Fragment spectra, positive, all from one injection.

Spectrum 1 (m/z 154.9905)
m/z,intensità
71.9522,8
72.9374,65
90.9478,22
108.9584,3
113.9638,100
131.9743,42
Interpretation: Likely inorganic or metal-containing ion. Observed at 3.5 min.

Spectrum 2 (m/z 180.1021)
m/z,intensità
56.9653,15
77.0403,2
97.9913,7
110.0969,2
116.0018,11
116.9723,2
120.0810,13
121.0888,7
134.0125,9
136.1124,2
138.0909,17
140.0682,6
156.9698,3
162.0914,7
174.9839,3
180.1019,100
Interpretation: Neutral losses: H2O to 162.0914, C2H2O to 138.0909, CO2 to 136.1124, C2H4O2 to 120.0810. Peaks explained: 162.0914 C10H12NO+, 138.0909 C8H12NO+, 136.1124 C9H14N+, 120.0810 C8H10N+. The ion is C10H14NO2+. Observed at 3.2 min.

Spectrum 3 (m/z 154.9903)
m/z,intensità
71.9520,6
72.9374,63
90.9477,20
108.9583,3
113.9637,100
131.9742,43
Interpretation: Likely inorganic or metal-containing ion. Observed at 3.3 min.

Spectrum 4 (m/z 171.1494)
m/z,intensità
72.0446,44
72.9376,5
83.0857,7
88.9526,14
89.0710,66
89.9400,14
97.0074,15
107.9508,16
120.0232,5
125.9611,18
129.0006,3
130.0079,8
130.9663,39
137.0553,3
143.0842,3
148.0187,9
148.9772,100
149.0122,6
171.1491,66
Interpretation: Fragment formulas: 89.0710 C3H9N2O+, 72.0446 C3H6NO+. Tentative composition C9H19N2O+. Some main peaks are unassigned, so the spectrum may be mixed. Observed at 3.3 min.

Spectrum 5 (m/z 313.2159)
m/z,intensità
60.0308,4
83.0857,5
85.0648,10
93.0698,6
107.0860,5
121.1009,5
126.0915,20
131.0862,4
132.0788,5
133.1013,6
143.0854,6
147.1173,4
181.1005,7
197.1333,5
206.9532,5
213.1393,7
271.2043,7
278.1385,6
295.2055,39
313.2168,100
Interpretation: Neutral losses: H2O to 295.2055, C2H2O to 271.2043. Assigned ions: 295.2055 C21H27O+, 181.1005 C14H13+, 143.0854 C11H11+, 85.0648 C5H9O+. Tentatively dydrogesterone, CC(=O)C1CCC2C3C=CC4=CC(=O)CCC4(C)C3CCC12C or a related isomer (C21H28O2, [M+H]+). Observed at 3.4 min.
Ranked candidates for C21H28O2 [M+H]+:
- dydrogesterone, CC(=O)C1CCC2C3C=CC4=CC(=O)CCC4(C)C3CCC12C 0.34
- C#CC(O)C12CCCC=C1CCC1C3CCC(=O)C3(C)CCC12 0.06
- pregna-4,9(11)-diene-3,20-dione, CC(=O)C1CCC2C3CCC4=CC(=O)CCC4(C)C3=CCC12C 0.04
- CC(=O)C1CCC2C3CC=C4CC(=O)CCC4(C)C3=CCC12C 0.04
- not listed 0.52

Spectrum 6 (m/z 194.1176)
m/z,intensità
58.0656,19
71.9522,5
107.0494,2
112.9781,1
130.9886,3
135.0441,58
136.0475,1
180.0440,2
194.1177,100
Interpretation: Neutral losses: C3H9N to 135.0441. Fragments: 135.0441 C8H7O2+, 58.0656 C3H8N+. [M]+ of C11H16NO2; best candidate, uncertain: (4-carboxyphenyl)methyl-trimethylazanium, C[N+](C)(C)Cc1ccc(C(=O)O)cc1. Observed at 3.4 min.
Ranked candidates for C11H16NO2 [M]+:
- (4-carboxyphenyl)methyl-trimethylazanium, C[N+](C)(C)Cc1ccc(C(=O)O)cc1 0.57
- (3-carboxyphenyl)methyl-trimethylazanium, C[N+](C)(C)Cc1cccc(C(=O)O)c1 0.06
- not listed 0.37

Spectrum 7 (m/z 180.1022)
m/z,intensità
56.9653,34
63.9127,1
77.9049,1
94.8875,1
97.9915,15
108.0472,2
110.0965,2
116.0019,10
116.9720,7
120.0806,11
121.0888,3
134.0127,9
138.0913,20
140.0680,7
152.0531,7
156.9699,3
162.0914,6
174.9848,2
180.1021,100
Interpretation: Neutral losses: H2O to 162.0914, C2H2O to 138.0913, C2H4O2 to 120.0806. Peaks explained: 138.0913 C8H12NO+, 120.0806 C8H10N+. The ion is C10H14NO2+. Observed at 3.5 min.

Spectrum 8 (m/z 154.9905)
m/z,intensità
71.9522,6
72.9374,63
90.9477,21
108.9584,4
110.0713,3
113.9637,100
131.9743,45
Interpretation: Likely inorganic or metal-containing ion. Observed at 3.1 min.

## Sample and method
Sample origin: Rattus
MS platform: Q Exactive
Preparation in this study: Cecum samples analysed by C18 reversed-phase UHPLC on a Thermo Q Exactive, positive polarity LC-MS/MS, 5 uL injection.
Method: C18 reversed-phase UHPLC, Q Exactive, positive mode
Material: cecum
Dataset: SEED - Rat Cecum
Repository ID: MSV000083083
